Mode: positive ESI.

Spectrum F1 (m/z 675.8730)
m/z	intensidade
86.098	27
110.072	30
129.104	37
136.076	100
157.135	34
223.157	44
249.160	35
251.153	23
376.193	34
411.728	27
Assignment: Low-mass fragments fit 157.135 C8H17N2O+, 136.076 C8H10NO+. Commonly read as 136.076 (tyrosine immonium), though other structures fit. Eluted at 295 s.

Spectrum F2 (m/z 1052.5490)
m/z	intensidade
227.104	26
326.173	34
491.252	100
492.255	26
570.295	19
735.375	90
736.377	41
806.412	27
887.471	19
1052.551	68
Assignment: [M+H]+ of C55H73N9O12; a weak lead is CC(NC(=O)C(NC(=O)C(N)Cc1ccccc1)C(C)C)C(=O)N1CCCC1C(=O)NC(Cc1ccccc1)C(=O)N1CCCC1C(=O)NC(CCC(=O)O)C(=O)NC(C(=O)NC(Cc1ccccc1)C(=O)O)C(C)C or something close to it. Likely class: Carboxylic acids and derivatives. Confidence 0.67. Eluted at 295 s.
Structure candidates for C55H73N9O12 [M+H]+, most likely first: CC(NC(=O)C(NC(=O)C(N)Cc1ccccc1)C(C)C)C(=O)N1CCCC1C(=O)NC(Cc1ccccc1)C(=O)N1CCCC1C(=O)NC(CCC(=O)O)C(=O)NC(C(=O)NC(Cc1ccccc1)C(=O)O)C(C)C 0.67; not listed 0.33

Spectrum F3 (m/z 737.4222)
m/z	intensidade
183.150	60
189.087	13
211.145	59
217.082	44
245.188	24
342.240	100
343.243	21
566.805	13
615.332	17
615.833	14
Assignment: Unknown. Eluted at 297 s.

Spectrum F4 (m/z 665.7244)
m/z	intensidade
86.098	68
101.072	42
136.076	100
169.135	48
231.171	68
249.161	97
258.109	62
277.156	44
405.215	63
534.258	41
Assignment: Low-mass fragments fit 169.135 C9H17N2O+, 136.076 C8H10NO+, 101.072 C4H9N2O+, 86.098 C5H12N+. Commonly read as 136.076 (tyrosine immonium), 86.098 (leucine or isoleucine immonium), though other structures fit. Eluted at 298 s.

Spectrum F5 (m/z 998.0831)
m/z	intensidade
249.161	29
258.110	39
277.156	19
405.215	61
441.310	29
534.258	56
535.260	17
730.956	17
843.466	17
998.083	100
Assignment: Not annotated. Eluted at 298 s.

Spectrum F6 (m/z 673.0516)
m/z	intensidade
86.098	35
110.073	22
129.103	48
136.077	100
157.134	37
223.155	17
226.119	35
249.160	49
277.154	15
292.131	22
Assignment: Low-mass fragments fit 136.077 C8H10NO+. Commonly read as 136.077 (tyrosine immonium), though other structures fit. Eluted at 299 s.

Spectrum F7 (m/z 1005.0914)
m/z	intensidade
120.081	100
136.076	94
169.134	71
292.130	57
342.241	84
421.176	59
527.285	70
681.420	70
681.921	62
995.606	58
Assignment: Low-mass fragments fit 169.134 C9H17N2O+, 136.076 C8H10NO+. Commonly read as 136.076 (tyrosine immonium), though other structures fit. Eluted at 301 s.

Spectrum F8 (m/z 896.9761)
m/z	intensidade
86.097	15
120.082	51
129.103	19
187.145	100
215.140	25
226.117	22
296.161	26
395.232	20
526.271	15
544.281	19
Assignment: Low-mass fragments fit 86.097 C5H12N+. Eluted at 301 s.

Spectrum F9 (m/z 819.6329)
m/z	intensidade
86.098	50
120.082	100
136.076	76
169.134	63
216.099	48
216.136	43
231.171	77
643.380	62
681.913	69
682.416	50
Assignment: Low-mass fragments fit 136.076 C8H10NO+. Commonly read as 136.076 (tyrosine immonium), though other structures fit. Eluted at 302 s.

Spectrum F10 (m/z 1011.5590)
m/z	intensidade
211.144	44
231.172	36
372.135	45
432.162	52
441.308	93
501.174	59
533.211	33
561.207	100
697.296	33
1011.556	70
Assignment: Unassigned. Eluted at 304 s.

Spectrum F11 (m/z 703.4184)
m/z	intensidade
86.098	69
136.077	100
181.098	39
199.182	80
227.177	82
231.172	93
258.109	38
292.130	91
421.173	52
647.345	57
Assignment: Low-mass fragments fit 136.077 C8H10NO+, 86.098 C5H12N+. Commonly read as 136.077 (tyrosine immonium), 86.098 (leucine or isoleucine immonium), though other structures fit. Eluted at 304 s.

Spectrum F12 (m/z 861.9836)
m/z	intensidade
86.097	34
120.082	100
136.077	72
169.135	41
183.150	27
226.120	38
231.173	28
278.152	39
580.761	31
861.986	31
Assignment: Low-mass fragments fit 169.135 C9H17N2O+, 136.077 C8H10NO+, 86.097 C5H12N+. Commonly read as 136.077 (tyrosine immonium), 86.097 (leucine or isoleucine immonium), though other structures fit. Eluted at 309 s.

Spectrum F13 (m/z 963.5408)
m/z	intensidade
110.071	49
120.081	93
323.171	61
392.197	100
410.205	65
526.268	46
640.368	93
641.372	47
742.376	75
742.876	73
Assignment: Low-mass fragments fit 110.071 C5H8N3+. Commonly read as 110.071 (histidine immonium), though other structures fit. Eluted at 310 s.

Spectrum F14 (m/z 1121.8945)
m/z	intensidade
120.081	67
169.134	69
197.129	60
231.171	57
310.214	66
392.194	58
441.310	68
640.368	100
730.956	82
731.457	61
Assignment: Low-mass fragments fit 169.134 C9H17N2O+. Eluted at 311 s.

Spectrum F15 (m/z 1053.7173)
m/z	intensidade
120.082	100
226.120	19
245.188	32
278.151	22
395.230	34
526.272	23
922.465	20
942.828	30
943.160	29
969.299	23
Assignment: Ion formula probably C53H97N8O13+. Confidence 0.60. Eluted at 312 s.
Peak formulas, by exact mass: 278.151 C14H20N3O3+; 245.188 C12H25N2O3+

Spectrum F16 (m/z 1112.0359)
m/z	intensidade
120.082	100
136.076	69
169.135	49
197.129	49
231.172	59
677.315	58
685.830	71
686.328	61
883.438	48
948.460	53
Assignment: Low-mass fragments fit 169.135 C9H17N2O+, 136.076 C8H10NO+. Commonly read as 136.076 (tyrosine immonium), though other structures fit. Eluted at 313 s.

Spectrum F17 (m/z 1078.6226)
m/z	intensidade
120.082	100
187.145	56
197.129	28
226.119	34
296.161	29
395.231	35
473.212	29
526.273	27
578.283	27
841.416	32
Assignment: Unknown. Eluted at 314 s.

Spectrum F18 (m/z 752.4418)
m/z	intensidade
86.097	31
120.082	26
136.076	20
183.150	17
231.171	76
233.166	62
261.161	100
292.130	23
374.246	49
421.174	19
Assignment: Low-mass fragments fit 136.076 C8H10NO+, 86.097 C5H12N+. Commonly read as 136.076 (tyrosine immonium), 86.097 (leucine or isoleucine immonium), though other structures fit. Eluted at 315 s.

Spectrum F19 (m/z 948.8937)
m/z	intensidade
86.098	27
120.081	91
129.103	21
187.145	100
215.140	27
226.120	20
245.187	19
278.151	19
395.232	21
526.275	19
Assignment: Unknown. Eluted at 316 s.

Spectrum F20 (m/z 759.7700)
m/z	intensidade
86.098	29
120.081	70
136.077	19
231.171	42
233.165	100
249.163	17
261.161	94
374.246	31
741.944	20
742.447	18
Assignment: Formula candidates: C50H99N2O2+ (36% of fragment height). Eluted at 317 s.

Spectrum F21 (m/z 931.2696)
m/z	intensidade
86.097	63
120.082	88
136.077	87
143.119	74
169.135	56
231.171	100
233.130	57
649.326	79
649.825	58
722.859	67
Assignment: Low-mass fragments fit 169.135 C9H17N2O+, 143.119 C7H15N2O+, 136.077 C8H10NO+, 86.097 C5H12N+. Commonly read as 136.077 (tyrosine immonium), 86.097 (leucine or isoleucine immonium), though other structures fit. Eluted at 318 s.

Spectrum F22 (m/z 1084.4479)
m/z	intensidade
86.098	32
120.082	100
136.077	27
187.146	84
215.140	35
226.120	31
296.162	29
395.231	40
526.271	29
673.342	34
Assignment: Ion formula probably C46H66N15O12S2+. Likely class: Carboxylic acids and derivatives. Confidence 0.70. Eluted at 318 s.
Peak formulas, by exact mass: 215.140 C10H19N2O3+; 187.146 C9H19N2O2+

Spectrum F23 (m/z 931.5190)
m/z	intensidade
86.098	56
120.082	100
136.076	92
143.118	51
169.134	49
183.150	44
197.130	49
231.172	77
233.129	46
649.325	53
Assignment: Low-mass fragments fit 169.134 C9H17N2O+, 136.076 C8H10NO+. Commonly read as 136.076 (tyrosine immonium), though other structures fit. Eluted at 319 s.

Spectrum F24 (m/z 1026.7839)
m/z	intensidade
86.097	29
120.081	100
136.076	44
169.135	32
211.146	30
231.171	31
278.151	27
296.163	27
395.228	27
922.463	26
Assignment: Low-mass fragments fit 169.135 C9H17N2O+, 86.097 C5H12N+. Commonly read as 86.097 (leucine or isoleucine immonium), though other structures fit. Eluted at 320 s.

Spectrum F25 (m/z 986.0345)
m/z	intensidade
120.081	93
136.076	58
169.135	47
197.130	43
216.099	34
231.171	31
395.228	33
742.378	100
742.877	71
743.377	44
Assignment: Low-mass fragments fit 169.135 C9H17N2O+, 136.076 C8H10NO+. Commonly read as 136.076 (tyrosine immonium), though other structures fit. Eluted at 320 s.

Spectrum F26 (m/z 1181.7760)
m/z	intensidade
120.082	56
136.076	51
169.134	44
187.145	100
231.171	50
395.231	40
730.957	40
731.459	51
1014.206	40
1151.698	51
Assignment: Low-mass fragments fit 169.134 C9H17N2O+. Eluted at 323 s.

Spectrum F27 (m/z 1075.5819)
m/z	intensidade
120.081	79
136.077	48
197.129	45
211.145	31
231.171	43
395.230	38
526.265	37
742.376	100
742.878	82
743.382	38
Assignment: Low-mass fragments fit 136.077 C8H10NO+. Commonly read as 136.077 (tyrosine immonium), though other structures fit. Eluted at 323 s.

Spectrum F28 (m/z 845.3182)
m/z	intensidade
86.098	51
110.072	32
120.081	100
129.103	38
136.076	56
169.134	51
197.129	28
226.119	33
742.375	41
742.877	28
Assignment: Low-mass fragments fit 136.076 C8H10NO+. Commonly read as 136.076 (tyrosine immonium), though other structures fit. Eluted at 323 s.

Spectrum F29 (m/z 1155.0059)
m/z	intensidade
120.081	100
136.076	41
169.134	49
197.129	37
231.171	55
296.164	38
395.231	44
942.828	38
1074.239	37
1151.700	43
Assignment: Low-mass fragments fit 169.134 C9H17N2O+, 136.076 C8H10NO+. Commonly read as 136.076 (tyrosine immonium), though other structures fit. Eluted at 323 s.

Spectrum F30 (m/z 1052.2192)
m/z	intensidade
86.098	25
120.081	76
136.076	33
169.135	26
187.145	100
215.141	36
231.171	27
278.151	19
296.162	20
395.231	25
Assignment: Low-mass fragments fit 169.135 C9H17N2O+. Eluted at 324 s.

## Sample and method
Source given for the study: food metagenome
Mass spectrometer: maXis
Food source: complex
Material: squaqquerello cheese
Extract: ethanol-water (19:1)
Method: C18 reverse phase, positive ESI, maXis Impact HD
Project: GFOP - Food - Italy - Italy plate2
Keywords: food, Italy
